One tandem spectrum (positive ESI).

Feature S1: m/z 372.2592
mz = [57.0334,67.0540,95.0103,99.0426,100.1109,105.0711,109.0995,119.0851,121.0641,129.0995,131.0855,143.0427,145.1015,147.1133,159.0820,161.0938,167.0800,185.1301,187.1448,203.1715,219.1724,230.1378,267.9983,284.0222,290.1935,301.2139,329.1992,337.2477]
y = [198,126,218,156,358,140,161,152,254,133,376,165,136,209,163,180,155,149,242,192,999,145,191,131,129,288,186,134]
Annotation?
By mass alone: 145.1015 C11H13+, 131.0855 C10H11+, 119.0851 C9H11+, 100.1109 C6H14N+, 67.0540 C5H7+, 57.0334 C3H5O+.

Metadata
Species: Homo sapiens
Acquired on: 6545 Q-TOF LC/MS
Project: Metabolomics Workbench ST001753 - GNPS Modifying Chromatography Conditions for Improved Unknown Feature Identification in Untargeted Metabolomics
Tags: GNPS
Repository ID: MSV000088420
